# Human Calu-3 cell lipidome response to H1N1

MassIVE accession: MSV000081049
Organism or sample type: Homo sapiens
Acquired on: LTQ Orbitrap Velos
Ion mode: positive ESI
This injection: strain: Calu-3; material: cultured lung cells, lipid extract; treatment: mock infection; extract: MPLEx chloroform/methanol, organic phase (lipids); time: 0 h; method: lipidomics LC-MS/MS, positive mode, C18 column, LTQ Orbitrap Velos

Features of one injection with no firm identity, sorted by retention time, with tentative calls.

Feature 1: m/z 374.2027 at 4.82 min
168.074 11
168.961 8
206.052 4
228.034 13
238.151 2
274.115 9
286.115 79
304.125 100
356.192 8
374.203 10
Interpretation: Unknown.

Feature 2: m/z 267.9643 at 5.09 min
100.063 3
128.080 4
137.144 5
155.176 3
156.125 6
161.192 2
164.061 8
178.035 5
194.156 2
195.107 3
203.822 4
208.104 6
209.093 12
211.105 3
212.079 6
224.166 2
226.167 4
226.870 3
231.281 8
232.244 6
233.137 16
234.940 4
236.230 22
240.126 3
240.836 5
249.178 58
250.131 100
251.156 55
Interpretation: Likely inorganic or metal-containing ion. A better scan would help confirm this. Estimated probability 0.78.

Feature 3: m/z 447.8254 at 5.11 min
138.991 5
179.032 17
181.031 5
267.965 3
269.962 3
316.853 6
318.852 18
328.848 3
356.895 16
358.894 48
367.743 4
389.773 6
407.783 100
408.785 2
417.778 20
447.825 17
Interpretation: Likely inorganic or metal-containing ion. Estimated probability 0.80.

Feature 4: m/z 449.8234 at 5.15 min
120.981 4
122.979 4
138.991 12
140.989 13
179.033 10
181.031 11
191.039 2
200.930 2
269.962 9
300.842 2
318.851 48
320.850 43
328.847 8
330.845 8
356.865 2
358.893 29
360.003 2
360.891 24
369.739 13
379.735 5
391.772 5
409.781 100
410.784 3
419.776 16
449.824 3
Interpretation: Likely inorganic or metal-containing ion. Estimated probability 0.80.

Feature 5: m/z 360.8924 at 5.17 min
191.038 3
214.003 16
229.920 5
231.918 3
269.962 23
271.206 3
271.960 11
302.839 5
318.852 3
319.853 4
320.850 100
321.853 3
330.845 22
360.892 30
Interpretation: Likely inorganic or metal-containing ion. Estimated probability 0.80.

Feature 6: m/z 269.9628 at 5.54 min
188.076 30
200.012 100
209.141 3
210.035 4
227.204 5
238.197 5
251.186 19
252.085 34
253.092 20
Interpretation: Likely inorganic or metal-containing ion. A better scan would help confirm this. Estimated probability 0.78.

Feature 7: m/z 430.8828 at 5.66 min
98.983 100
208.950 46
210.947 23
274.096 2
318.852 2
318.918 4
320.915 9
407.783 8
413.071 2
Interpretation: Likely inorganic or metal-containing ion. Estimated probability 0.80.

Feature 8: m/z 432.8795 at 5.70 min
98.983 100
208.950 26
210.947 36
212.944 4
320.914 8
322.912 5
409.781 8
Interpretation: Likely inorganic or metal-containing ion. Estimated probability 0.80.

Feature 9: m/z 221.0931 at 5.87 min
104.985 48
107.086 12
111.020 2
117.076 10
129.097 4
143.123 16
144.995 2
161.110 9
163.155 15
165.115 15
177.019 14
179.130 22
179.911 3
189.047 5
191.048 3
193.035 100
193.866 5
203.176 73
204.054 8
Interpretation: Fragments with one fitting formula: 107.086 C8H11+.

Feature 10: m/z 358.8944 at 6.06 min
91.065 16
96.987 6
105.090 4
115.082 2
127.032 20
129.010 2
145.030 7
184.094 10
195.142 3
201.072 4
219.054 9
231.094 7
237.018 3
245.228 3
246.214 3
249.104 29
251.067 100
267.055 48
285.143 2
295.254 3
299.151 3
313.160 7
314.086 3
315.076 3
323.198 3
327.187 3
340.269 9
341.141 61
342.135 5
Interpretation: Likely inorganic or metal-containing ion. A better scan would help confirm this. Estimated probability 0.78.

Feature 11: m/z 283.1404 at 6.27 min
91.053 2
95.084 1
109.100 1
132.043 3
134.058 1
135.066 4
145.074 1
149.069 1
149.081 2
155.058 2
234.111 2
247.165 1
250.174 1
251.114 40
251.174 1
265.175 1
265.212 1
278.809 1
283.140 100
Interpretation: Precursor loses CH4O to 251.114. Candidate ion formulas, none certain: C12H19N4O4+ (64% of fragment height).

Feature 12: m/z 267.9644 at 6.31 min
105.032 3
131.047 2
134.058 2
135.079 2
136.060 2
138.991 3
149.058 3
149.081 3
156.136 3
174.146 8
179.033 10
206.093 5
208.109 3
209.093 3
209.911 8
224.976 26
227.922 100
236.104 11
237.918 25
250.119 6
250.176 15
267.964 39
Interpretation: Likely inorganic or metal-containing ion. Estimated probability 0.80.

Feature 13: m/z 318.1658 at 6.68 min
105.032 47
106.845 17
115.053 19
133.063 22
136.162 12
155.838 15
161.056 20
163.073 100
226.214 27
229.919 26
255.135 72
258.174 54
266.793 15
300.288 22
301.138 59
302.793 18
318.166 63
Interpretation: Precursor loses NH3 to 301.138. Candidate ion formulas, none certain: C13H24N3O6+ (48% of fragment height). If right, neutral C13H23N3O6, [M+H]+. If C13H24N3O6+: peaks explained: 301.138 C13H21N2O6+, 255.135 C12H19N2O4+, 161.056 C5H9N2O4+.

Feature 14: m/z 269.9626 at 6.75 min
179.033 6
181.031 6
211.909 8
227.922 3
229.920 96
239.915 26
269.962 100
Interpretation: Likely inorganic or metal-containing ion. Estimated probability 0.80.

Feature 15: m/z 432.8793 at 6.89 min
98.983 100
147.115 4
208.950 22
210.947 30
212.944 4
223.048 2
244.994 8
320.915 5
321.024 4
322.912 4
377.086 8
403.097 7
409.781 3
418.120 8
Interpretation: Likely inorganic or metal-containing ion. Estimated probability 0.80.
